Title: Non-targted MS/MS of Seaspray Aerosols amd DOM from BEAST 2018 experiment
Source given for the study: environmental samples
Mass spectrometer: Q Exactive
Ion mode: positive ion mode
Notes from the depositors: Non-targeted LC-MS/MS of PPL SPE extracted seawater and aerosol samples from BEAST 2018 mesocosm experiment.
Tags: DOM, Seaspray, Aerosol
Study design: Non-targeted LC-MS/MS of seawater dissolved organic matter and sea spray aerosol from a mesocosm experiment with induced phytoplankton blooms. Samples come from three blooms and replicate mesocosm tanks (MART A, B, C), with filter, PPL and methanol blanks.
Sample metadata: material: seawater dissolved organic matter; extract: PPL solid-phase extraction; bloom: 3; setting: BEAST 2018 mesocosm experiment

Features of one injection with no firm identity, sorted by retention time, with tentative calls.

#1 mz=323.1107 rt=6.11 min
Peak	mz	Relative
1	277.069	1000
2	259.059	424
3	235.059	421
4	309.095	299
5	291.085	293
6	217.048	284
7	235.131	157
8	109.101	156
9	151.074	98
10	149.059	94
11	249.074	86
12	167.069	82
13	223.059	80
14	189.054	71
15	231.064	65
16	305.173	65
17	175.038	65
Likely formula C16H18O7 ([M+H]+, ion C16H19O7+).
Assigned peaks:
- m/z 109.101 C8H13+
- m/z 149.059 C9H9O2+
- m/z 151.074 C9H11O2+
- m/z 167.069 C9H11O3+
- m/z 175.038 C10H7O3+
- m/z 189.054 C11H9O3+
- m/z 217.048 C12H9O4+
- m/z 223.059 C11H11O5+
- m/z 231.064 C13H11O4+ (loss of C3H8O3)
- m/z 235.059 C12H11O5+ (loss of C4H8O2)
- m/z 235.131 C14H19O3+ (loss of C2O4)
- m/z 249.074 C13H13O5+ (loss of C3H6O2)
- m/z 259.059 C14H11O5+ (loss of C2H8O2)
- m/z 277.069 C14H13O6+ (loss of C2H6O)
- m/z 291.085 C15H15O6+ (loss of CH4O)
- m/z 309.095 C15H17O7+ (loss of CH2)

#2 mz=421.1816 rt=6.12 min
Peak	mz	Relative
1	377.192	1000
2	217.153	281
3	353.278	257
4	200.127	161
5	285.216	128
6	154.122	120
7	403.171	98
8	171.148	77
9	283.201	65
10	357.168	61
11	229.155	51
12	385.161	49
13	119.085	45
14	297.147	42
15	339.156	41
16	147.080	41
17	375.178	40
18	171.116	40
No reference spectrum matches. No formula scored well. Precursor loses CO2 to 377.192. Fragments with one fitting formula: 171.148 C9H19N2O+, 154.122 C9H16NO+.

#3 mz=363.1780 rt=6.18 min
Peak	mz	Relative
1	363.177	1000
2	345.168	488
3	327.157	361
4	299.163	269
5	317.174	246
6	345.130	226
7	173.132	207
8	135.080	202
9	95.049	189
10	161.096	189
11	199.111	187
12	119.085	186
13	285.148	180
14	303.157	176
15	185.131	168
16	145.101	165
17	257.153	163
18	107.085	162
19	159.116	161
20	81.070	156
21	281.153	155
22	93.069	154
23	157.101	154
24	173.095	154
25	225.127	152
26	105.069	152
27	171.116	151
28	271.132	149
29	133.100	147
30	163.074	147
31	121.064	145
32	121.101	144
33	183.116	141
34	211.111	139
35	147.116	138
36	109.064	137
Likely formula C20H26O6 ([M+H]+, ion C20H27O6+).
Assigned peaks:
- m/z 81.070 C6H9+
- m/z 93.069 C7H9+
- m/z 95.049 C6H7O+
- m/z 105.069 C8H9+
- m/z 107.085 C8H11+
- m/z 109.064 C7H9O+
- m/z 119.085 C9H11+
- m/z 121.064 C8H9O+
- m/z 121.101 C9H13+
- m/z 133.100 C10H13+
- m/z 135.080 C9H11O+
- m/z 145.101 C11H13+
- m/z 147.116 C11H15+
- m/z 157.101 C12H13+
- m/z 159.116 C12H15+
- m/z 161.096 C11H13O+
- m/z 163.074 C10H11O2+
- m/z 171.116 C13H15+
- m/z 173.095 C12H13O+
- m/z 173.132 C13H17+
- m/z 183.116 C14H15+
- m/z 185.131 C14H17+
- m/z 199.111 C14H15O+
- m/z 211.111 C15H15O+
- m/z 225.127 C16H17O+
- m/z 257.153 C17H21O2+
- m/z 271.132 C17H19O3+ (loss of C3H8O3)
- m/z 281.153 C19H21O2+ (loss of CH6O4)
- m/z 285.148 C18H21O3+ (loss of C2H6O3)
- m/z 299.163 C19H23O3+ (loss of CH2O2 + H2O)
- m/z 303.157 C18H23O4+ (loss of C2H4O2)
- m/z 327.157 C20H23O4+ (loss of 2 H2O)
- m/z 345.168 C20H25O5+ (loss of H2O)
- m/z 363.177 C20H27O6+ (precursor)

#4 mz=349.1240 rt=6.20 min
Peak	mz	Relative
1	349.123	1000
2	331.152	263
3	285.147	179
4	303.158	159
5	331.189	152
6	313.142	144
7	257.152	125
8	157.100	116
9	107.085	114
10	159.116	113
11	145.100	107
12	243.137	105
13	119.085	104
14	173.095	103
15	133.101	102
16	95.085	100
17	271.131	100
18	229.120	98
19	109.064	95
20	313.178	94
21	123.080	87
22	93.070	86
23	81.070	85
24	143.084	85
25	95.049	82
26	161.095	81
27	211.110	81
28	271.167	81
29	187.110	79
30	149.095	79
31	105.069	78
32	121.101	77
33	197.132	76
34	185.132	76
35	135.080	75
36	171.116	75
Likely formula C16H22O7 ([M+Na]+, ion C16H22NaO7+). This ion alone may not settle the call.
Assigned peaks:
- m/z 81.070 C6H9+
- m/z 93.070 C7H9+
- m/z 95.049 C6H7O+
- m/z 95.085 C7H11+
- m/z 105.069 C8H9+
- m/z 107.085 C8H11+
- m/z 109.064 C7H9O+
- m/z 119.085 C9H11+
- m/z 121.101 C9H13+
- m/z 123.080 C8H11O+
- m/z 133.101 C10H13+
- m/z 135.080 C9H11O+
- m/z 143.084 C11H11+
- m/z 145.100 C11H13+
- m/z 149.095 C10H13O+
- m/z 157.100 C12H13+
- m/z 159.116 C12H15+
- m/z 161.095 C11H13O+
- m/z 171.116 C13H15+
- m/z 173.095 C12H13O+
- m/z 185.132 C14H17+
- m/z 187.110 C13H15O+
- m/z 197.132 C15H17+
- m/z 211.110 C15H15O+
- m/z 349.123 C16H22NaO7+ (precursor)

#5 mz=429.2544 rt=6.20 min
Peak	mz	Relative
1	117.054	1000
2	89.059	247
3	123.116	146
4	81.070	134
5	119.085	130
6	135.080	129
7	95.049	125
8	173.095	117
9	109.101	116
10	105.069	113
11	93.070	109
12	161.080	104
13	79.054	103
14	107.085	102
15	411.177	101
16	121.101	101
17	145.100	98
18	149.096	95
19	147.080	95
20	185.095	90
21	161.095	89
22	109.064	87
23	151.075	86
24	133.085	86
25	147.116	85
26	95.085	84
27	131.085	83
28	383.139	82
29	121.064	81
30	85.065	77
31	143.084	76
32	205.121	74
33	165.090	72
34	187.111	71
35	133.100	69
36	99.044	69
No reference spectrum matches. No formula scored well. Fragments with one fitting formula: 161.080 C7H13O4+, 149.096 C10H13O+, 147.116 C11H15+, 145.100 C11H13+, 143.084 C11H11+, 135.080 C9H11O+, 133.100 C10H13+, 133.085 C6H13O3+, 131.085 C10H11+, 123.116 C9H15+, 121.101 C9H13+, 121.064 C8H9O+, 119.085 C9H11+, 117.054 C5H9O3+, 109.101 C8H13+, 109.064 C7H9O+, 107.085 C8H11+, 105.069 C8H9+, 99.044 C5H7O2+, 95.085 C7H11+, 95.049 C6H7O+, 93.070 C7H9+, 89.059 C4H9O2+, 85.065 C5H9O+, 81.070 C6H9+, 79.054 C6H7+. Possible markers: 89.059 (polyethylene glycol unit).

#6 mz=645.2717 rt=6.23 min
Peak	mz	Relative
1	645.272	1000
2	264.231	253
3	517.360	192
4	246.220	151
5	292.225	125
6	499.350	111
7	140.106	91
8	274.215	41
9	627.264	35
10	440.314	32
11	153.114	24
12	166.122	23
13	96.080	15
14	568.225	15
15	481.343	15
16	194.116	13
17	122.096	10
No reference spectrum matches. No formula scored well. Fragments with one fitting formula: 166.122 C10H16NO+, 140.106 C8H14NO+, 96.080 C6H10N+.

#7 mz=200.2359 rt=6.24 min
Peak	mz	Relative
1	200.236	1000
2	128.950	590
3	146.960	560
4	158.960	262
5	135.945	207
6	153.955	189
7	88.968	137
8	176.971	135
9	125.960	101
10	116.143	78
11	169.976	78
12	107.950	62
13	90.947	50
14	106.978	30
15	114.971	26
Best ion formula, uncertain: C13H30N+. This spectrum alone may not be enough to confirm it. Much of the strong signal is not assigned to this ion.

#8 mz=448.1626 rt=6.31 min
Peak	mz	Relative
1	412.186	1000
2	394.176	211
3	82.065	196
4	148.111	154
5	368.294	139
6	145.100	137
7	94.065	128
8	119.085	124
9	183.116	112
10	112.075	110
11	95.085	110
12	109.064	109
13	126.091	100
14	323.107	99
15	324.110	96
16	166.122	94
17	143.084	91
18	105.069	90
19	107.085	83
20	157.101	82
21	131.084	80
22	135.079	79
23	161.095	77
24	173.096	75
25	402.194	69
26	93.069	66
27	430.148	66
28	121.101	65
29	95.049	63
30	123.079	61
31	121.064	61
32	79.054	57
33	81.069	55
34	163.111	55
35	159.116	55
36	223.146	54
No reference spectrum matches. No formula scored well. Precursor loses HCl to 412.186. Fragments with one fitting formula: 159.116 C12H15+, 157.101 C12H13+, 148.111 C10H14N+, 145.100 C11H13+, 143.084 C11H11+, 135.079 C9H11O+, 131.084 C10H11+, 126.091 C7H12NO+, 123.079 C8H11O+, 121.101 C9H13+, 121.064 C8H9O+, 119.085 C9H11+, 112.075 C6H10NO+, 109.064 C7H9O+, 107.085 C8H11+, 105.069 C8H9+, 95.085 C7H11+, 95.049 C6H7O+, 94.065 C6H8N+, 93.069 C7H9+, 82.065 C5H8N+, 81.069 C6H9+, 79.054 C6H7+.

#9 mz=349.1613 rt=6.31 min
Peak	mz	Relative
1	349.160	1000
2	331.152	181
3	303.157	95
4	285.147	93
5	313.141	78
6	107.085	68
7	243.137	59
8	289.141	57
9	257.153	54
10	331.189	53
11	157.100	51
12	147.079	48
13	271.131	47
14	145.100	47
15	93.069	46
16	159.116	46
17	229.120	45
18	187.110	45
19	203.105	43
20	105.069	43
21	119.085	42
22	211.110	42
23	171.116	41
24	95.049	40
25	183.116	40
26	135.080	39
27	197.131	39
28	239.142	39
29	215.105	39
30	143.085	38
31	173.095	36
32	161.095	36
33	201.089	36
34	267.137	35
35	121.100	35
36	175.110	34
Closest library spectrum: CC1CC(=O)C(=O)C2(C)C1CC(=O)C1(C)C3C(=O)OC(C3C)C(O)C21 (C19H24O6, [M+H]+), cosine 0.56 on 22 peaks; too weak to name it. Tentative formulas, best first: C19H25O6+ 0.78. The first would be C19H24O6 as [M+H]+. Assuming C19H25O6+: fragment formulas: 331.152 C19H23O5+, 313.141 C19H21O4+, 303.157 C18H23O4+, 289.141 C17H21O4+, 285.147 C18H21O3+, 271.131 C17H19O3+, 267.137 C18H19O2+, 257.153 C17H21O2+, 243.137 C16H19O2+, 239.142 C17H19O+, 229.120 C15H17O2+, 215.105 C14H15O2+, 211.110 C15H15O+, 203.105 C13H15O2+, 201.089 C13H13O2+, 197.131 C15H17+, 187.110 C13H15O+, 183.116 C14H15+, 175.110 C12H15O+, 173.095 C12H13O+, 171.116 C13H15+, 161.095 C11H13O+, 159.116 C12H15+, 157.100 C12H13+, 147.079 C10H11O+, 145.100 C11H13+, 143.085 C11H11+, 135.080 C9H11O+, 121.100 C9H13+, 119.085 C9H11+, 107.085 C8H11+, 105.069 C8H9+, 95.049 C6H7O+, 93.069 C7H9+. Precursor loses H2O to 331.152, 2 H2O to 313.141, CH2O2 to 303.157, CH2O2 + H2O to 285.147.

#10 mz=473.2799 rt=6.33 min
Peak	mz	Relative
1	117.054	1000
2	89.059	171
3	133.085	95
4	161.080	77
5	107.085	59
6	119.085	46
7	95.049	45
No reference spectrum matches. No formula scored well. Fragments with one fitting formula: 161.080 C7H13O4+, 133.085 C6H13O3+, 117.054 C5H9O3+, 107.085 C8H11+, 89.059 C4H9O2+. Possible markers: 89.059 (polyethylene glycol unit).

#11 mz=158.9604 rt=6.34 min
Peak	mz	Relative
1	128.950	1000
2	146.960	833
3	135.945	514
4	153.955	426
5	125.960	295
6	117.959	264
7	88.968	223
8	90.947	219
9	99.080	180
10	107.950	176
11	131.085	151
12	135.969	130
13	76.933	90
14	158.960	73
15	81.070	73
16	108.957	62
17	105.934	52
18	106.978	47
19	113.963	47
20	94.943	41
Reads as inorganic or metal-containing ion.

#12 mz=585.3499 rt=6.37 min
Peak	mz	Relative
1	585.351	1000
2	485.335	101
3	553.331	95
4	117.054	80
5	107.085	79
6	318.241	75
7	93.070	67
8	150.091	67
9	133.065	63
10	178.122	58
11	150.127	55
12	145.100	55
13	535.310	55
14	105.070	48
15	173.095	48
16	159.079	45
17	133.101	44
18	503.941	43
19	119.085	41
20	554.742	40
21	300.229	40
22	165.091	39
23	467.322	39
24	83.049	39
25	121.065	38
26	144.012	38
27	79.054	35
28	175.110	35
Best ion formula, uncertain: C33H49N2O7+.
Assigned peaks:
- m/z 79.054 C6H7+
- m/z 83.049 C5H7O+
- m/z 93.070 C7H9+
- m/z 105.070 C8H9+
- m/z 107.085 C8H11+
- m/z 117.054 C5H9O3+
- m/z 119.085 C9H11+
- m/z 121.065 C8H9O+
- m/z 133.065 C9H9O+
- m/z 133.101 C10H13+
- m/z 144.012 CH6NO7+
- m/z 145.100 C11H13+
- m/z 150.127 C10H16N+
- m/z 159.079 C11H11O+
- m/z 165.091 C10H13O2+
- m/z 173.095 C12H13O+
- m/z 175.110 C12H15O+
- m/z 178.122 C11H16NO+
- m/z 300.229 C20H30NO+
- m/z 318.241 C20H32NO2+
- m/z 467.322 C26H45NO6+•
- m/z 485.335 C29H45N2O4+
- m/z 585.351 C33H49N2O7+ (precursor)
Possible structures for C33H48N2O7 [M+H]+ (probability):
- palmerolide A, CC(C)=CC(=O)NC=CC(C)=CC(C)C1CC(C)=CC=CCCC(OC(N)=O)C(O)C=CC(O)CCCC=CC(=O)O1 38%
- other 62%

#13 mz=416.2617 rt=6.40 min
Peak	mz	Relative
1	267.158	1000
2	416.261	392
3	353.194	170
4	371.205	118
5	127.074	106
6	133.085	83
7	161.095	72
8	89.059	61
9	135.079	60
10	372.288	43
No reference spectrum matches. Tentative formulas, best first: C21H38NO7+ 0.74. Assuming C21H38NO7+: main product ions: 371.205 C19H31O7+, 353.194 C19H29O6+, 267.158 C15H23O4+, 161.095 C11H13O+, 135.079 C9H11O+, 133.085 C6H13O3+, 127.074 C7H11O2+, 89.059 C4H9O2+. Precursor loses C2H7N to 371.205.

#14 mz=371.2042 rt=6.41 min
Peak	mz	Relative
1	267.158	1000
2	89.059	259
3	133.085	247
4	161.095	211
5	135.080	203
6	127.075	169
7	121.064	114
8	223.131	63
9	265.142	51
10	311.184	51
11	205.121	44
Likely formula C19H30O7 ([M+H]+, ion C19H31O7+).
Assigned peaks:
- m/z 89.059 C4H9O2+
- m/z 121.064 C8H9O+
- m/z 127.075 C7H11O2+
- m/z 133.085 C6H13O3+
- m/z 135.080 C9H11O+
- m/z 161.095 C11H13O+
- m/z 205.121 C13H17O2+
- m/z 223.131 C13H19O3+
- m/z 265.142 C15H21O4+
- m/z 267.158 C15H23O4+
- m/z 311.184 C17H27O5+ (loss of C2H4O2)

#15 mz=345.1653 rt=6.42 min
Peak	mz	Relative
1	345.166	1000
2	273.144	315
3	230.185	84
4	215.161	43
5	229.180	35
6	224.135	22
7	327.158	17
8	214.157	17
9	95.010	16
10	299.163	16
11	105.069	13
Best ion formula, uncertain: C18H26NaO5+.
Assigned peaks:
- m/z 95.010 C3H4NaO2+
- m/z 105.069 C8H9+
- m/z 273.144 C15H22NaO3+ (loss of C3H4O2)
- m/z 345.166 C18H26NaO5+ (precursor)
